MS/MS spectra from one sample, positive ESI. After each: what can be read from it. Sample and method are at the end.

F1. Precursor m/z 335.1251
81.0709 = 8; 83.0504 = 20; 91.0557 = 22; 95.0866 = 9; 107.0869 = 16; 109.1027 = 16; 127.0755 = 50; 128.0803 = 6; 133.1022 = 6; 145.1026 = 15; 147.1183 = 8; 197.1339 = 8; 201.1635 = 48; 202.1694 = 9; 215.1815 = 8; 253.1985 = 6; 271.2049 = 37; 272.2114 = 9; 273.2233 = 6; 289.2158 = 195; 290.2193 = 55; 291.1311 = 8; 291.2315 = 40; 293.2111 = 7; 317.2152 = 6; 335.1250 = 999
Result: Composition C19H20NaO4+; not identified further. Another ion of the same compound would help confirm this. Retention 323 s.

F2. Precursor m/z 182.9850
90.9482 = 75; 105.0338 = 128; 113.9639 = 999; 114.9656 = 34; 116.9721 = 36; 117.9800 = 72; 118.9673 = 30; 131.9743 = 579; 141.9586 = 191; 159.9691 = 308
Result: Likely inorganic or metal-containing ion. (p = 0.80). Retention 325 s.

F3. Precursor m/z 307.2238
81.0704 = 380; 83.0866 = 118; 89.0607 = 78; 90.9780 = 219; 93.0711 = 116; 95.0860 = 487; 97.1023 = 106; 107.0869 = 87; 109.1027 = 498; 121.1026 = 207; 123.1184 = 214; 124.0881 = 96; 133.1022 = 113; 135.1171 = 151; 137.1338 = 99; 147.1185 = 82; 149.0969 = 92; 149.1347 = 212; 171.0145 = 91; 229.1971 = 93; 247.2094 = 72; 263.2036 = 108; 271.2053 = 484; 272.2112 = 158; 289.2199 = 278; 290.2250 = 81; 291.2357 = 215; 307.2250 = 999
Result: C17H32NaO3+; most likely C17H32O3 as [M+Na]+. No structure assigned. Retention 323 s.

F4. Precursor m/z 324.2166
81.0705 = 61 "C6H9+"; 83.0861 = 52 "C6H11+"; 95.0869 = 67; 97.1017 = 41 "C7H13+"; 107.0858 = 43 "C8H11+"; 109.1014 = 58 "C8H13+"; 121.1028 = 36; 123.1185 = 35; 135.1171 = 38; 149.0233 = 999 "C8H5O3+"; 150.0266 = 102; 205.0858 = 119; 247.2416 = 45; 265.2568 = 32; 289.2165 = 65; 307.2275 = 129
Result: C18H30NO4+; most likely C18H26O4 as [M+NH4]+. No structure assigned. (p = 0.98). Retention 324 s.
Structure candidates for C18H26O4 [M+NH4]+, most likely first: 1-O-butyl 2-O-hexyl benzene-1,2-dicarboxylate, CCCCCCOC(=O)c1ccccc1C(=O)OCCCC (0.11) | not listed (0.89)

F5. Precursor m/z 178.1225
81.0713 = 34; 88.0221 = 46; 91.0547 = 132 "C7H7+ loss of C4H9NO"; 95.0868 = 39 "C7H11+ loss of C4H5NO"; 109.1027 = 22; 113.9652 = 44; 119.0493 = 415 "C8H7O+ loss of C3H9N"; 120.0542 = 39; 121.1025 = 14; 128.9521 = 14; 131.9756 = 27; 138.9941 = 23; 155.9770 = 34; 178.1224 = 999 "C11H16NO+ precursor"
Result: Composition C11H16NO+; not identified further. This scan alone may not settle the call. (p = 0.95). Retention 323 s.

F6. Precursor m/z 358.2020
91.0547 = 755 "C7H7+"; 92.0590 = 59; 95.0866 = 36; 105.0338 = 345 "C7H5O+"; 127.0770 = 70; 149.0233 = 549 "C8H5O3+"; 150.0289 = 45; 163.0752 = 999 "C10H11O2+"; 201.1666 = 76; 205.0867 = 85 "C12H13O3+"; 274.0562 = 59; 289.2156 = 128; 290.2241 = 61; 317.2132 = 64; 358.2069 = 258
Result: Tentative composition C21H28NO4+. (p = 0.75). Retention 322 s.

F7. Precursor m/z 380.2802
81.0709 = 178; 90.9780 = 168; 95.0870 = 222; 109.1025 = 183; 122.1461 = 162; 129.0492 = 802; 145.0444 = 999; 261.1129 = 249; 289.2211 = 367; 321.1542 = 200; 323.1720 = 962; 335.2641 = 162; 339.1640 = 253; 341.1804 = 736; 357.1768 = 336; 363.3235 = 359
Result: Composition C22H38NO4+; not identified further. This scan alone may not settle the call. Some main peaks are unassigned, so the spectrum may be mixed. Retention 323 s.

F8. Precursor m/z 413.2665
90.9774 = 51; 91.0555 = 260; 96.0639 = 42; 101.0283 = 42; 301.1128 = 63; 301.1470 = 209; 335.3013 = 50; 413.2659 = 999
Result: C24H38NaO4+; most likely C24H38O4 as [M+Na]+. No structure assigned. Retention 322 s.

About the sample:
Listed for the study as a whole: Homo sapiens, environmental samples
Mass spectrometer: Orbitrap (Q-Exactive)
Study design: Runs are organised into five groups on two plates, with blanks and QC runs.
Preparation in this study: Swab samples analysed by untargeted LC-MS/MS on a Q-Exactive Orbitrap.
Sample: material: swab
Repository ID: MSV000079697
